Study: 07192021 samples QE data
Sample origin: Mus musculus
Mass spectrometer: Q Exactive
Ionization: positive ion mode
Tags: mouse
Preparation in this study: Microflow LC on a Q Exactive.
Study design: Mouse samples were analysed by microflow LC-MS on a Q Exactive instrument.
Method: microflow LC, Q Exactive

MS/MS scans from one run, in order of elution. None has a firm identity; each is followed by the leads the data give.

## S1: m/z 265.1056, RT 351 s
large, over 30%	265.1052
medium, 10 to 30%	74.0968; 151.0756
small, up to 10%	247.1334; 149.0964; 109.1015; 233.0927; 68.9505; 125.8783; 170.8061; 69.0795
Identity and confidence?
Small ions: 149.0964 C10H13O+, 109.1015 C8H13+, 74.0968 C4H12N+.

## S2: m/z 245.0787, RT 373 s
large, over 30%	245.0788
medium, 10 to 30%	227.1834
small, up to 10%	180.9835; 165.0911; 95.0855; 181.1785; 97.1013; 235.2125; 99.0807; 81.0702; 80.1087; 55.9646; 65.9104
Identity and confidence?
Ion formula C12H14NaO4+; adduct and structure open. Another ion of the same compound would help confirm this.

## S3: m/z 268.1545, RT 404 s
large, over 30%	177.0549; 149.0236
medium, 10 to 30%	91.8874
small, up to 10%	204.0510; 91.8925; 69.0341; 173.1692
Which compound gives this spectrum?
Tentative composition C14H22NO4+. Much of the strong signal is not assigned to this ion.

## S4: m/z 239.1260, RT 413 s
large, over 30%	239.1262 [C11H20NaO4+ precursor]
medium, 10 to 30%	163.0757; 105.0338 [C7H5O+]; 123.0806 [C8H11O+]; 179.1070 [C11H15O2+ (loss of H5NaO2)]; 59.0498 [C3H7O+]; 133.1012 [C10H13+]; 109.1014 [C8H13+]; 109.0287 [C6H5O2+]
small, up to 10%	207.1386; 221.1541; 225.1128; 161.1324; 57.0705 [C4H9+]; 221.1165; 95.0857 [C7H11+]; 121.1018 [C9H13+]; 107.0859 [C8H11+]; 81.0704 [C6H9+]; 215.9190; 165.0910 [C10H13O2+ (loss of CH7NaO2)]; 69.8814; 193.1602; 161.0962 [C11H13O+ (loss of H7NaO3)]; 135.0814 [C9H11O+]; 111.0807 [C7H11O+]; 121.0646 [C8H9O+]; 58.9138
Best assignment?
Ion formula C11H20NaO4+; adduct and structure open. Likely class: Fatty Acyls. Another ion of the same compound would help confirm this. (p = 0.98)

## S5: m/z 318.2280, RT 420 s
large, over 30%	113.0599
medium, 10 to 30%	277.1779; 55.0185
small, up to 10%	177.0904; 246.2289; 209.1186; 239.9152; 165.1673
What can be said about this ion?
Small ions: 113.0599 C6H9O2+, 55.0185 C3H3O+. Formula candidates: C16H32NO5+ (41% of fragment height).

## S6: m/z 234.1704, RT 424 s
large, over 30%	203.1280 [C10H19O4+ (loss of CH5N)]; 125.0964 [C8H13O+]
medium, 10 to 30%	97.1014 [C7H13+]; 135.0806 [C9H11O+ (loss of C2H13NO3)]; 153.0909 [C9H13O2+ (loss of C2H11NO2)]; 185.1178 [C10H17O3+ (loss of CH7NO)]
small, up to 10%	107.0857 [C8H11+]; 217.1438 [C11H21O4+ (loss of NH3)]; 157.1226 [C9H17O2+ (loss of C2H7NO2)]; 83.0858 [C6H11+]; 55.0548
What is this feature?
Tentatively Dimethyl azelate, COC(=O)CCCCCCCC(=O)OC (C11H20O4, [M+NH4]+). Likely class: Fatty Acyls. (p = 0.52).
Chance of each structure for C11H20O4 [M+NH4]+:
Dimethyl azelate, COC(=O)CCCCCCCC(=O)OC: 0.52
10-Methoxy-10-oxodecanoic acid, COC(=O)CCCCCCCCC(=O)O: 0.06
none of these: 0.42

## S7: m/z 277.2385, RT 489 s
large, over 30%	89.0599; 71.0860 [C5H11+]; 151.0968 [C6H15O4+]
medium, 10 to 30%	57.0705 [C4H9+]; 85.1014 [C6H13+]; 133.0861; 225.1327; 213.9230
small, up to 10%	234.1381; 107.0704
Which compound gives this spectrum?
Tentatively 2-[2-(2-nonoxyethoxy)ethoxy]ethanol, CCCCCCCCCOCCOCCOCCO (C15H32O4, [M+H]+). Likely class: Organooxygen compounds. (p = 0.63).
Chance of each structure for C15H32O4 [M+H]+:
2-[2-(2-nonoxyethoxy)ethoxy]ethanol, CCCCCCCCCOCCOCCOCCO: 0.63
none of these: 0.37

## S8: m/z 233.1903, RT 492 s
large, over 30%	233.1904 [C16H25O+ precursor]
medium, 10 to 30%	89.0599; 71.0860 [C5H11+]
small, up to 10%	107.0703; 57.0704 [C4H9+]; 217.1590 [C15H21O+ (loss of CH4)]; 85.1014 [C6H13+]; 149.0953; 161.0969 [C11H13O+ (loss of C5H12)]
Identity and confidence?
Tentative composition C16H25O+. (p = 0.83).
Chance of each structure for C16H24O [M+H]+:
1-(3,5-ditert-butylphenyl)ethanone, CC(=O)c1cc(C(C)(C)C)cc(C(C)(C)C)c1: 0.10
none of these: 0.90

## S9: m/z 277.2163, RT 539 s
large, over 30%	277.2162 [C18H29O2+ precursor]; 236.1729; 121.1012 [C9H13+]
medium, 10 to 30%	135.1168 [C10H15+]; 93.0701 [C7H9+]; 81.0701 [C6H9+]; 67.0546 [C5H7+]; 107.0859 [C8H11+]; 95.0854 [C7H11+]; 79.0544 [C6H7+]; 133.1013 [C10H13+]
small, up to 10%	149.1324 [C11H17+]; 259.2057 [C18H27O+ (loss of H2O)]; 235.1689 [C15H23O2+ (loss of C3H6)]; 57.0704 [C4H9+]; 180.1098; 213.0794; 109.1013 [C8H13+]; 147.1170 [C11H15+]; 213.9229; 241.1942; 181.1228 [C11H17O2+ (loss of C7H12)]; 131.0855 [C10H11+]; 231.0901; 105.0700 [C8H9+]; 145.1010 [C11H13+]; 83.0856 [C6H11+]; 119.0857 [C9H11+]
Annotation?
Ion formula C18H29O2+; adduct and structure open. (p = 1.00)

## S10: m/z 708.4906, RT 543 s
large, over 30%	89.0599 [C4H9O2+ from *CCOCCO]; 133.0860 [C6H13O3+ from *CCOCCOCCO]; 57.0704 [C4H9+ from *C(C)(C)C]; 277.2166 [C18H29O2+ from *CCOCCOc1ccc(C(C)(C)CC(C)(C)C)cc1]
medium, 10 to 30%	87.0442 [C4H7O2+]; 233.1902 [C16H25O+ from *CCOc1ccc(C(C)(C)CC(C)(C)C)cc1]; 121.0649 [C8H9O+]; 147.0803 [C10H11O+]; 177.1127 [C8H17O4+ from *CCOCCOCCOCCO]; 165.0914 [C10H13O2+]
small, up to 10%	131.0705 [C6H11O3+]; 321.2431 [C20H33O3+ from *CCOCCOCCOc1ccc(C(C)(C)CC(C)(C)C)cc1]; 191.1063 [C12H15O2+]; 175.0984; 149.0958; 259.2061
Which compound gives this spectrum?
[M+NH4]+ of C36H66O12, probably Octoxynol-11, CC(C)(C)CC(C)(C)c1ccc(OCCOCCOCCOCCOCCOCCOCCOCCOCCOCCOCCO)cc1. Likely class: Benzene and substituted derivatives. (p = 0.75).
Chance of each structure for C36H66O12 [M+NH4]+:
Octoxynol-11, CC(C)(C)CC(C)(C)c1ccc(OCCOCCOCCOCCOCCOCCOCCOCCOCCOCCOCCO)cc1: 0.75
CCCCCCCCc1ccc(OCCOCCOCCOCCOCCOCCOCCOCCOCCOCCOCCO)cc1: 0.03
none of these: 0.22

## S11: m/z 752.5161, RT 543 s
large, over 30%	89.0599 [C4H9O2+ from *CCOCCO]; 133.0861 [C6H13O3+ from *CCOCCOCCO]; 57.0705 [C4H9+ from *C(C)(C)C]
medium, 10 to 30%	233.1901 [C16H25O+ from *CCOc1ccc(C(C)(C)CC(C)(C)C)cc1]; 277.2167 [C18H29O2+ from *CCOCCOc1ccc(C(C)(C)CC(C)(C)C)cc1]; 87.0443 [C4H7O2+]; 121.0648 [C8H9O+]; 131.0702 [C6H11O3+]; 147.0809 [C10H11O+]; 177.1134 [C8H17O4+ from *CCOCCOCCOCCO]
small, up to 10%	165.0919 [C10H13O2+]; 149.0966 [C10H13O+]; 175.0977 [C8H15O4+]; 191.1071 [C12H15O2+]; 163.1121; 259.2060; 321.2439; 135.0808
Best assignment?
[M+NH4]+ of C38H70O13, probably CC(C)(C)CC(C)(C)c1ccc(OCCOCCOCCOCCOCCOCCOCCOCCOCCOCCOCCOCCO)cc1. Likely class: Benzene and substituted derivatives. (p = 0.75).
Chance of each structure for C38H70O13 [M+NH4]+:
CC(C)(C)CC(C)(C)c1ccc(OCCOCCOCCOCCOCCOCCOCCOCCOCCOCCOCCOCCO)cc1: 0.75
CCCCCCCCc1ccc(OCCOCCOCCOCCOCCOCCOCCOCCOCCOCCOCCOCCO)cc1: 0.04
none of these: 0.21

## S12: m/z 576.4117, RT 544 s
large, over 30%	89.0598 [C4H9O2+]; 133.0860 [C6H13O3+]; 57.0704 [C4H9+]; 277.2167 [C18H29O2+]
medium, 10 to 30%	233.1904 [C16H25O+]; 121.0649 [C8H9O+]; 165.0912 [C10H13O2+]; 177.1127 [C8H17O4+]; 87.0443 [C4H7O2+]; 147.0805 [C10H11O+]
small, up to 10%	559.3831 [C30H55O9+ (loss of NH3)]; 447.2593 [C22H39O9+]; 209.1171 [C12H17O3+]; 321.2421; 131.0704 [C6H11O3+]; 576.4123 [C30H58NO9+ precursor]; 221.1393; 167.1065; 149.0966
What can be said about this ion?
Tentatively Anapoe-X-114, CC(C)(C)CC(C)(C)c1ccc(OCCOCCOCCOCCOCCOCCOCCOCCO)cc1 (C30H54O9, [M+NH4]+). (p = 0.54).
Chance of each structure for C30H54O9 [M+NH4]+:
Anapoe-X-114, CC(C)(C)CC(C)(C)c1ccc(OCCOCCOCCOCCOCCOCCOCCOCCO)cc1: 0.54
CCCCCCCCc1ccc(OCCOCCOCCOCCOCCOCCOCCOCCO)cc1: 0.11
none of these: 0.35

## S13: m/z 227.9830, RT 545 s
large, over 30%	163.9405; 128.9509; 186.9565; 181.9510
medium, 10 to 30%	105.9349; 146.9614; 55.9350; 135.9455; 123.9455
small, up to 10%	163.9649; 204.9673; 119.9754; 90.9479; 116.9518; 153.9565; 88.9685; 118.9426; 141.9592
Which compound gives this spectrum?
Reads as inorganic or metal-containing ion. (p = 0.80)

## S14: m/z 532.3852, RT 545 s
large, over 30%	89.0598; 133.0861; 57.0705 [C4H9+ from *C(C)(C)C]; 121.0650 [C8H9O+]; 277.2163 [C18H29O2+ from *CCOCCOc1ccc(C(C)(C)CC(C)(C)C)cc1]; 165.0912 [C10H13O2+]
medium, 10 to 30%	233.1902 [C16H25O+ from *CCOc1ccc(C(C)(C)CC(C)(C)C)cc1]; 403.2324 [C20H35O8+ from *c1ccc(OCCOCCOCCOCCOCCOCCOCCO)cc1]; 515.3586 [C28H51O8+ (loss of NH3)]; 147.0809 [C10H11O+]; 177.1124; 209.1176 [C12H17O3+]; 87.0442 [C4H7O2+]
small, up to 10%	321.2426; 532.3871 [C28H54NO8+ precursor]; 93.0700 [C7H9+]; 149.0964 [C10H13O+]; 259.2057
What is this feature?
[M+NH4]+ of C28H50O8, probably CC(C)(C)CC(C)(C)c1ccc(OCCOCCOCCOCCOCCOCCOCCO)cc1. Likely class: Benzene and substituted derivatives. (p = 0.77).
Chance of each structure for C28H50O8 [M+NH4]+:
CC(C)(C)CC(C)(C)c1ccc(OCCOCCOCCOCCOCCOCCOCCO)cc1: 0.77
none of these: 0.23

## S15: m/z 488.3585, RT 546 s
large, over 30%	89.0598; 133.0861; 359.2066 [C18H31O7+ from *c1ccc(OCCOCCOCCOCCOCCOCCO)cc1]; 121.0649 [C8H9O+]; 57.0704 [C4H9+ from *C(C)(C)C]; 165.0913 [C10H13O2+]; 277.2162; 471.3328 [C26H47O7+ (loss of NH3)]
medium, 10 to 30%	233.1908 [C16H25O+ from *CCOc1ccc(C(C)(C)CC(C)(C)C)cc1]; 147.0807 [C10H11O+]; 177.1127; 209.1163
small, up to 10%	87.0442 [C4H7O2+]; 321.2434; 488.3617 [C26H50NO7+ precursor]; 93.0699 [C7H9+]; 91.8899; 271.1534; 149.0961; 177.1271
Best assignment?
[M+NH4]+ of C26H46O7, probably CC(C)(C)CC(C)(C)c1ccc(OCCOCCOCCOCCOCCOCCO)cc1. Likely class: Benzene and substituted derivatives. (p = 0.78).
Chance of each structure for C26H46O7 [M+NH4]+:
CC(C)(C)CC(C)(C)c1ccc(OCCOCCOCCOCCOCCOCCO)cc1: 0.78
none of these: 0.22

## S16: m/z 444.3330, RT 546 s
large, over 30%	315.1807 [C16H27O6+ from *c1ccc(OCCOCCOCCOCCOCCO)cc1]; 89.0599; 121.0649 [C8H9O+]; 133.0862; 57.0705 [C4H9+ from *C(C)(C)C]; 165.0913 [C10H13O2+]; 427.3058 [C24H43O6+ (loss of NH3)]
medium, 10 to 30%	233.1899 [C16H25O+ from *CCOc1ccc(C(C)(C)CC(C)(C)C)cc1]; 277.2164; 209.1181 [C12H17O3+]; 147.0808 [C10H11O+]
small, up to 10%	227.1278 [C12H19O4+]; 177.1126; 93.0700 [C7H9+]; 315.2176 [C17H31O5+]; 87.0442 [C4H7O2+]; 271.1531
Identity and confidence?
[M+NH4]+ of C24H42O6, probably CC(C)(C)CC(C)(C)c1ccc(OCCOCCOCCOCCOCCO)cc1. Likely class: Benzene and substituted derivatives. (p = 0.77).
Chance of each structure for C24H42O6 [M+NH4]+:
CC(C)(C)CC(C)(C)c1ccc(OCCOCCOCCOCCOCCO)cc1: 0.77
none of these: 0.23

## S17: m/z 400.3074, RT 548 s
large, over 30%	271.1543 [C14H23O5+ from *c1ccc(OCCOCCOCCOCCO)cc1]; 121.0649 [C8H9O+]; 57.0704 [C4H9+ from *C(C)(C)C]; 89.0598
medium, 10 to 30%	165.0914 [C10H13O2+]; 133.0861; 311.2944 [C20H39O2+ (loss of C2H3NO3)]; 383.2808 [C22H39O5+ (loss of NH3)]
small, up to 10%	209.1175 [C12H17O3+]; 147.0805 [C10H11O+]; 199.0728; 277.2178; 93.0698 [C7H9+]; 183.1009 [C10H15O3+]; 177.1129
Which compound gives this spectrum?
[M+NH4]+ of C22H38O5, probably Triton X-45(n=4), CC(C)(C)CC(C)(C)c1ccc(OCCOCCOCCOCCO)cc1. Likely class: Benzene and substituted derivatives. (p = 0.80).
Chance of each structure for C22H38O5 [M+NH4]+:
Triton X-45(n=4), CC(C)(C)CC(C)(C)c1ccc(OCCOCCOCCOCCO)cc1: 0.80
none of these: 0.20

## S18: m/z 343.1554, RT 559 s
large, over 30%	163.0755 [C10H11O2+]; 105.0336 [C7H5O+]
small, up to 10%	325.2127
Annotation?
Tentatively Di(propylene glycol) dibenzoate, CC(COCC(C)OC(=O)c1ccccc1)OC(=O)c1ccccc1 (C20H22O5, [M+H]+). Likely class: Benzene and substituted derivatives. (p = 0.68).
Chance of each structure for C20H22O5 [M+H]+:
Di(propylene glycol) dibenzoate, CC(COCC(C)OC(=O)c1ccccc1)OC(=O)c1ccccc1: 0.68
2-(2-benzoyloxypropoxy)propyl benzoate, CC(COC(=O)c1ccccc1)OCC(C)OC(=O)c1ccccc1: 0.09
3-(3-benzoyloxypropoxy)propyl benzoate, O=C(OCCCOCCCOC(=O)c1ccccc1)c1ccccc1: 0.08
2-(1-benzoyloxypropan-2-yloxy)propyl benzoate, CC(COC(=O)c1ccccc1)OC(C)COC(=O)c1ccccc1: 0.08
none of these: 0.07

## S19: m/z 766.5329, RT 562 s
large, over 30%	89.0599 [C4H9O2+]; 133.0861 [C6H13O3+]; 71.0859 [C5H11+]
medium, 10 to 30%	87.0445 [C4H7O2+]; 247.2052 [C17H27O+]; 85.1015 [C6H13+]; 177.1121 [C8H17O4+]; 57.0704 [C4H9+]; 131.0706 [C6H11O3+]; 121.0650 [C8H9O+]; 291.2324 [C19H31O2+]; 91.8890
small, up to 10%	149.0962 [C10H13O+]; 147.0809 [C10H11O+]; 175.0970 [C8H15O4+]; 403.1828 [C15H31O12+]; 193.1218 [C12H17O2+]; 377.7451
What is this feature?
[M+NH4]+ of C39H72O13; a weak lead is CCCCCCCCCc1ccc(OCCOCCOCCOCCOCCOCCOCCOCCOCCOCCOCCOCCO)cc1 or something close to it. Likely class: Phenol ethers. (p = 0.53).
Chance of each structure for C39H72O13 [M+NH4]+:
CCCCCCCCCc1ccc(OCCOCCOCCOCCOCCOCCOCCOCCOCCOCCOCCOCCO)cc1: 0.34
CCCCCCC(C)(C)c1ccc(OCCOCCOCCOCCOCCOCCOCCOCCOCCOCCOCCOCCO)cc1: 0.10
CCC(C)CCC(CC)c1ccc(OCCOCCOCCOCCOCCOCCOCCOCCOCCOCCOCCOCCO)cc1: 0.06
CCCCC(CCCC)c1ccc(OCCOCCOCCOCCOCCOCCOCCOCCOCCOCCOCCOCCO)cc1: 0.03
none of these: 0.47
